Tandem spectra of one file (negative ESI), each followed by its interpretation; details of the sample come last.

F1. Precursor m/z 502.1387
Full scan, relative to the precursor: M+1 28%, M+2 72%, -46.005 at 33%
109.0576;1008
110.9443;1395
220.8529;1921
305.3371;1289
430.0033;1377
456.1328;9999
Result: Mass differences fit CH2O2 to 456.1328. Tentative formulas, best first: C24H25ClN3O7- (score 0.21, explains 35%); C21H28NO11S- (score 0.17, explains 35%). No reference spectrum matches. Retention time: 1124 s. Energy setting: 25.

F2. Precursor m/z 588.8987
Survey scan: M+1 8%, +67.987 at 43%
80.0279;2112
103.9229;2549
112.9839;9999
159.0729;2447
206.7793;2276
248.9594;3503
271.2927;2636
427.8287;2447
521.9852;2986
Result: Reads as inorganic or metal-containing ion. (p = 0.65). Retention time: 1125 s. Energy setting: 25.

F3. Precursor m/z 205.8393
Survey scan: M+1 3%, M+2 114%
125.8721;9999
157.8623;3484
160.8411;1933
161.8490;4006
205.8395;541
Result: Reads as inorganic or metal-containing ion. (p = 0.80). Retention time: 1124 s. Energy setting: 25.

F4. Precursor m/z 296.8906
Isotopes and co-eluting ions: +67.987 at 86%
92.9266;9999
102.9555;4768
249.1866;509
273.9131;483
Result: Reads as inorganic or metal-containing ion. (p = 0.65). Retention time: 1125 s. Energy setting: 25.

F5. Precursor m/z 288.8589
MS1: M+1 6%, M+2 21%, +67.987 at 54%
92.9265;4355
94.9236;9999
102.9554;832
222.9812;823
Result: Reads as inorganic or metal-containing ion. (p = 0.80). Retention time: 1125 s. Energy setting: 25.

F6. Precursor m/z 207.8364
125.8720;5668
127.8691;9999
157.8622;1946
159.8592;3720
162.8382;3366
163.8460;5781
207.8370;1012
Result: Reads as inorganic or metal-containing ion. (p = 0.80). Retention time: 1124 s. Energy setting: 25.

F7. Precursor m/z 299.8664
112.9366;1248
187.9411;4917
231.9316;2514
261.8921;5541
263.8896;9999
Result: Reads as inorganic or metal-containing ion. (p = 0.80). Retention time: 1124 s. Energy setting: 25.

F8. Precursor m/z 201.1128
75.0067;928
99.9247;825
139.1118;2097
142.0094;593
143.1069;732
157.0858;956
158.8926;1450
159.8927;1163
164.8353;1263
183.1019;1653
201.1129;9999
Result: Best ion formula, uncertain: C10H17O4-. A better scan would help confirm this. The spectrum may be mixed. Retention time: 1125 s. Energy setting: 25.

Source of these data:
Organism: Homo sapiens
MS platform: Thermo Q Exactive Orbitrap
Sample metadata: medium: DMEM with 10% fetal bovine serum; extract: methanol-chloroform lipid extraction; strain: RCC4; method: negative ion mode; material: renal cancer cells; genotype: STBD1 knockdown (shSTBD1)
Dataset: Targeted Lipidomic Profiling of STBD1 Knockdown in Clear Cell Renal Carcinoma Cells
